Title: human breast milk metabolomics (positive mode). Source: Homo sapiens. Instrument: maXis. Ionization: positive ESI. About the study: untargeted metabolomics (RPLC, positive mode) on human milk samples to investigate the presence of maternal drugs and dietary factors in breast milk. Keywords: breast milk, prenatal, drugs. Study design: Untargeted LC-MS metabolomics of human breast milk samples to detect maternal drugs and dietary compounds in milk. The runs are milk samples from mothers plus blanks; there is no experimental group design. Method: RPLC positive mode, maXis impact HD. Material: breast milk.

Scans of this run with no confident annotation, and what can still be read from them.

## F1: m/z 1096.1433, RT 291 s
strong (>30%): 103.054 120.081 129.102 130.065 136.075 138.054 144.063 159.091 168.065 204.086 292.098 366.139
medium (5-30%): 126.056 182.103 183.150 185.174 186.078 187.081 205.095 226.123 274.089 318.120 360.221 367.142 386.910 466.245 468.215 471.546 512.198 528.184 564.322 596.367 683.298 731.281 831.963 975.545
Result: Low-mass fragments fit 126.056 C6H8NO2+.

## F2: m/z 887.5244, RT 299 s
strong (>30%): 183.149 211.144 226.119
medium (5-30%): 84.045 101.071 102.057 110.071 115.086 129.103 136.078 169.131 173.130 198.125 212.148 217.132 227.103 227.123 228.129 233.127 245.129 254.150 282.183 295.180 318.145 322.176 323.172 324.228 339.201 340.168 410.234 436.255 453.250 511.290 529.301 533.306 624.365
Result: Low-mass fragments fit 115.086 C5H11N2O+, 101.071 C4H9N2O+, 84.045 C4H6NO+. Often a marker: 84.045 (glutamate or glutamine fragment); isomers are possible.

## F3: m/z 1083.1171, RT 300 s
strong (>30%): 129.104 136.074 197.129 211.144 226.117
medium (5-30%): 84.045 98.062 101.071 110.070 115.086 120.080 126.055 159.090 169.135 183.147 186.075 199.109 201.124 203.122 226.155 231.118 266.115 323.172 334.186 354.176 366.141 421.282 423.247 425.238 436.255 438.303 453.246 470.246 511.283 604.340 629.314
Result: Low-mass fragments fit 115.086 C5H11N2O+, 101.071 C4H9N2O+.

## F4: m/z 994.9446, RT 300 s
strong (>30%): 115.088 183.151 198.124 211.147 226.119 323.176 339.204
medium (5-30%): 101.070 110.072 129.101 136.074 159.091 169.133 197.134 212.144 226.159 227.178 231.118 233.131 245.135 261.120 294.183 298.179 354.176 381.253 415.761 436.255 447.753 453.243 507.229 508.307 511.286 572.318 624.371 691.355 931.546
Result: Low-mass fragments fit 115.088 C5H11N2O+, 101.070 C4H9N2O+.

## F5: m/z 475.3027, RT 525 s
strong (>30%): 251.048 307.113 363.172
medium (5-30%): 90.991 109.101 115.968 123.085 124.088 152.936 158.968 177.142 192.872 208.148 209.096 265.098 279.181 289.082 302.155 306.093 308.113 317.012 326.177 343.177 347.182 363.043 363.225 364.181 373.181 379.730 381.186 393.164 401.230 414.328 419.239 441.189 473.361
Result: Best ion formula, uncertain: C28H44O4P+. Another ion of the same compound would help confirm this.
Peak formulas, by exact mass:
- 419.239 C24H36O4P+ (loss of C4H8)
- 363.172 C20H28O4P+
- 307.113 C16H20O4P+
- 265.098 C14H18O3P+
- 109.101 C8H13+

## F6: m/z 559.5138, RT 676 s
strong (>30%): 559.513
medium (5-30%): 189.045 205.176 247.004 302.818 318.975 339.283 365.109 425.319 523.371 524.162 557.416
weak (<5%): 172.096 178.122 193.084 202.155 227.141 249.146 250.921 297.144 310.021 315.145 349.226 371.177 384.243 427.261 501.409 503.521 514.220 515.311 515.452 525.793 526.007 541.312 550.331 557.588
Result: Ion formula C34H68N2NaO2+; adduct and structure open. Another ion of the same compound would help confirm this.
